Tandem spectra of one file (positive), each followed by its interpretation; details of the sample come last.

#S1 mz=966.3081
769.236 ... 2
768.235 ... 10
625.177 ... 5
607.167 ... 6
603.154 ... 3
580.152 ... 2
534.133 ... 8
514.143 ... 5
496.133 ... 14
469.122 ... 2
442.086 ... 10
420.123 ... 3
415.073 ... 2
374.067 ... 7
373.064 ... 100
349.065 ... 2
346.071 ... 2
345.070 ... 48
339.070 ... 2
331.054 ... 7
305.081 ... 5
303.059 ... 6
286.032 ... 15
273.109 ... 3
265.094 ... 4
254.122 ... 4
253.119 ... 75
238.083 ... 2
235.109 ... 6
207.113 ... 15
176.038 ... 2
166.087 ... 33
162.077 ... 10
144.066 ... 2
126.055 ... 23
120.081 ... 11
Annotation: Small ions: 126.055 C6H8NO2+, 120.081 C8H10N+. Eluted at 77 s.

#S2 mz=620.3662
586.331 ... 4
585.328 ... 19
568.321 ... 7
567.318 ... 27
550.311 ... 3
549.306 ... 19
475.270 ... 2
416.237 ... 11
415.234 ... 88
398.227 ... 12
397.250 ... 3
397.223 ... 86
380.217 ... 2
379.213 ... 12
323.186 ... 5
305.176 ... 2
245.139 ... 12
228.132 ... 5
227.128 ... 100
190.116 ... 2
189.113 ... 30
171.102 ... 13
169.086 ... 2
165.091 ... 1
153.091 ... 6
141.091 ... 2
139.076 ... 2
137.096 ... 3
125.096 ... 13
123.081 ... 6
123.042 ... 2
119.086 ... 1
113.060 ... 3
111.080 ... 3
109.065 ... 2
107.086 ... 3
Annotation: Tentative composition C30H54NO12+. Eluted at 398 s.
Fragment ions: m/z 585.328 C30H49O11+ (loss of H2O + NH3); m/z 567.318 C30H47O10+ (loss of 2 H2O + NH3); m/z 549.306 C30H45O9+ (loss of H9NO3); m/z 415.234 C21H35O8+; m/z 397.223 C21H33O7+; m/z 323.186 C18H27O5+; m/z 245.139 C12H21O5+; m/z 227.128 C12H19O4+; m/z 189.113 C9H17O4+; m/z 171.102 C9H15O3+; m/z 153.091 C9H13O2+; m/z 125.096 C8H13O+

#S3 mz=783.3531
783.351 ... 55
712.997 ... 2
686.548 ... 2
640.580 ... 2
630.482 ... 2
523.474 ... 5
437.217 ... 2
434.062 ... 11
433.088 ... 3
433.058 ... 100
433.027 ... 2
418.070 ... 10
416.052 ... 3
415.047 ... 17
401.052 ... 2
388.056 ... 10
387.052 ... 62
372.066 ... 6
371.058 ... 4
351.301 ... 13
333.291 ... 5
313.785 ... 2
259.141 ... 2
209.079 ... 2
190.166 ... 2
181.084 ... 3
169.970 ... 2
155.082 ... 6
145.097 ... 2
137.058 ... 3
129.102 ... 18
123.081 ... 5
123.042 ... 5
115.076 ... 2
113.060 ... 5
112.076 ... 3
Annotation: Small ions: 129.102 C6H13N2O+. Eluted at 463 s.

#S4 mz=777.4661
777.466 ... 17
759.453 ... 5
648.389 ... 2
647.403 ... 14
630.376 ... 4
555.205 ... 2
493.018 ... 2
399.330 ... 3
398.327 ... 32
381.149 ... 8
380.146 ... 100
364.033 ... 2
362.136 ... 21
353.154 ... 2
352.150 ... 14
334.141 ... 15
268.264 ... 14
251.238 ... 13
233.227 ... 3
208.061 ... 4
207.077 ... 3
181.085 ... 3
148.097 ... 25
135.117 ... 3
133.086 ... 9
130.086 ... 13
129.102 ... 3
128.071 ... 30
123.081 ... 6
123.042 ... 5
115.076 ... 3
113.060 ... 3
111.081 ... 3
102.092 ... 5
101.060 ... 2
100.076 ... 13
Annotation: Small ions: 148.097 C6H14NO3+, 133.086 C6H13O3+, 130.086 C6H12NO2+, 128.071 C6H10NO2+, 100.076 C5H10NO+. Eluted at 462 s.

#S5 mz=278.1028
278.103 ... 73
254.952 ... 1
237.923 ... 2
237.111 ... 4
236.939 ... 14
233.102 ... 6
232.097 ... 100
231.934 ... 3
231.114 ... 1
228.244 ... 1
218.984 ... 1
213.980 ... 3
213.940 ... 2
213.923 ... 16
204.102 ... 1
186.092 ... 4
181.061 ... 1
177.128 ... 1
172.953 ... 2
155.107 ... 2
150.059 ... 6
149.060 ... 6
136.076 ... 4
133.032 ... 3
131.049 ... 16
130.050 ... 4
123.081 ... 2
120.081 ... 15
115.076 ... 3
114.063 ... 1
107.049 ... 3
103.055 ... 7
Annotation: C14H16NO5+; most likely C14H15NO5 as [M+H]+. No structure assigned. Class: Carboxylic acids and derivatives. Eluted at 94 s.
Fragment ions: m/z 278.103 C14H16NO5+ (precursor); m/z 232.097 C13H14NO3+ (loss of CH2O2); m/z 186.092 C12H12NO+ (loss of C2H4O4); m/z 149.060 C9H9O2+ (loss of C5H7NO3); m/z 131.049 C9H7O+ (loss of C5H9NO4); m/z 120.081 C8H10N+ (loss of C6H6O5); m/z 103.055 C8H7+ (loss of C6H9NO5)
Structure candidates, most likely first: O=C(O)C1CCC(=O)N1C(Cc1ccccc1)C(=O)O as [M+H]+ (in silico), p=0.13; 2-[[(1R)-1-carboxy-2-phenylethyl]amino]pentanedioic acid, O=C(O)CCC(NC(Cc1ccccc1)C(=O)O)C(=O)O as [M+H-H2O]+, p=0.12; O=C(O)C1CC(=O)N(C(Cc2ccccc2)C(=O)O)C1 as [M+H]+, p=0.07; CC(=CC(=O)O)C(=O)NC(Cc1ccccc1)C(=O)O as [M+H]+, p=0.04; not listed, p=0.64

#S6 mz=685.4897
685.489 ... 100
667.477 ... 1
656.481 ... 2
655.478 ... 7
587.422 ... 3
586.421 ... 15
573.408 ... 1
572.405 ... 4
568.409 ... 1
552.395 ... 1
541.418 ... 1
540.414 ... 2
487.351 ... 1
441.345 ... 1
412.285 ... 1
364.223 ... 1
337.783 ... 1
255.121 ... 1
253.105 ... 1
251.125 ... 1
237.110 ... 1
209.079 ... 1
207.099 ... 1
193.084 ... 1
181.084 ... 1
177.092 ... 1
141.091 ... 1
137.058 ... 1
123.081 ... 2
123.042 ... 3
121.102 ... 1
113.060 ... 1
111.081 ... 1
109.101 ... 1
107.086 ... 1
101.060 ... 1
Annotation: Mass differences fit CH2O to 655.478. Small ions: 121.102 C9H13+, 113.060 C6H9O2+, 111.081 C7H11O+, 109.101 C8H13+. Candidate ion formulas, none certain: C39H65N4O6+ 0.21. Eluted at 510 s.

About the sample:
Organism: Streptomyces sp.
Acquired on: Q Exactive
Preparation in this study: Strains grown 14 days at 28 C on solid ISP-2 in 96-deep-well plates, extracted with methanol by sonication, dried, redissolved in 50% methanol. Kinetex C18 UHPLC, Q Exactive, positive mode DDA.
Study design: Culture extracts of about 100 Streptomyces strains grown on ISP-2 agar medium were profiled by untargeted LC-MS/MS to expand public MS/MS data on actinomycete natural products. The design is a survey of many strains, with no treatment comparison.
Extract: methanol
Medium: ISP-2 agar
Material: culture extract
Time: 14 days
Method: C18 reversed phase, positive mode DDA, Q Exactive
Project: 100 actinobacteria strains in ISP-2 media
